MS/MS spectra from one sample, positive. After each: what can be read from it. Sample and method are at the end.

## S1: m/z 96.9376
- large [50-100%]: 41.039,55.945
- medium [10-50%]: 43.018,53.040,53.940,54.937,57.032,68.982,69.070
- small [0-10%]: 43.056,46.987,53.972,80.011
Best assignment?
Reads as inorganic or metal-containing ion.

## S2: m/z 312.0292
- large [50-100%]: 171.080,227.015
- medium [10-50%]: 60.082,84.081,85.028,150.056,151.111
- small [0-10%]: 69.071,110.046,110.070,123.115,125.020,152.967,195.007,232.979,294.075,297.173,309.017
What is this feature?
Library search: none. Ranked ion formulas (unconfirmed): C14H11NNaO4S+ (score 0.09, explains 56%). Small ions: 85.028 C4H5O2+, 84.081 C5H10N+.

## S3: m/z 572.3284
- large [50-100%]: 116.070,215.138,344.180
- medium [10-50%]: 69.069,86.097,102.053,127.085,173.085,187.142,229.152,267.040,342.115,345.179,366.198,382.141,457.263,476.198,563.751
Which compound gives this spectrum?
Tentative composition C26H46N5O9+.
Fragment ions: 69.069 C5H9+; 86.097 C5H12N+; 116.070 C5H10NO2+; 215.138 C10H19N2O3+; 342.115 C13H18N4O7+•; 344.180 C15H26N3O6+; 345.179 C16H27NO7+•; 366.198 C13H28N5O7+; 457.263 C21H37N4O7+
Possible structures for C26H45N5O9 [M+H]+ (probability): CCC(C)C(NC(=O)C(CCC(=O)O)NC(=O)C(CC(C)C)NC(=O)C(N)C(C)O)C(=O)N1CCCC1C(=O)O (in silico) 8%; CC(C)CC(N)C(=O)NC(C(=O)NC(CCC(=O)O)C(=O)NC(CC(C)C)C(=O)N1CCCC1C(=O)O)C(C)O (in silico) 5%; not listed 87%

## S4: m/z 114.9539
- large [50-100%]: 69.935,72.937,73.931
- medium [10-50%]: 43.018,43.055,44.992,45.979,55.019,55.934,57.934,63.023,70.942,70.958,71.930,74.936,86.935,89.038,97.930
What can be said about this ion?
Reads as inorganic or metal-containing ion.

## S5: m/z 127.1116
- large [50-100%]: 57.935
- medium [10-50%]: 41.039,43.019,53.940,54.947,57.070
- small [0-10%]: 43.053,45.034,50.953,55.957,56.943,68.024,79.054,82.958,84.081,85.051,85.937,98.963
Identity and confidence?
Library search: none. No confident formula. Small ions: 84.081 C5H10N+, 57.070 C4H9+, 43.019 C2H3O+.

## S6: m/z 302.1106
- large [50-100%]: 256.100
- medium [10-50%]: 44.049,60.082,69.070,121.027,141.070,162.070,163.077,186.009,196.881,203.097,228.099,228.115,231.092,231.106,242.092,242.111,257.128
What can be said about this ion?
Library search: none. No confident formula. Small ions: 69.070 C5H9+, 44.049 C2H6N+.

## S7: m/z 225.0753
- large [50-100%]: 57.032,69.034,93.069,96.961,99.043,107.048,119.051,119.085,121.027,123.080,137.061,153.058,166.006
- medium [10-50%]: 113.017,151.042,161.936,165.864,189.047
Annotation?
Tentative composition C11H13O5+. Much of the strong signal is not assigned to this ion.

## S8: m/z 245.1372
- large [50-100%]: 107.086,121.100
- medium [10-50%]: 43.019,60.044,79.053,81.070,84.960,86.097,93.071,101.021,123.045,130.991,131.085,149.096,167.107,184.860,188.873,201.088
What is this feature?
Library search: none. No confident formula. Small ions: 131.085 C10H11+, 121.100 C9H13+, 107.086 C8H11+, 81.070 C6H9+, 60.044 C2H6NO+, 43.019 C2H3O+.

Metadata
Sample origin: Homo sapiens
Instrument: 6545 Q-TOF LC/MS
Dataset: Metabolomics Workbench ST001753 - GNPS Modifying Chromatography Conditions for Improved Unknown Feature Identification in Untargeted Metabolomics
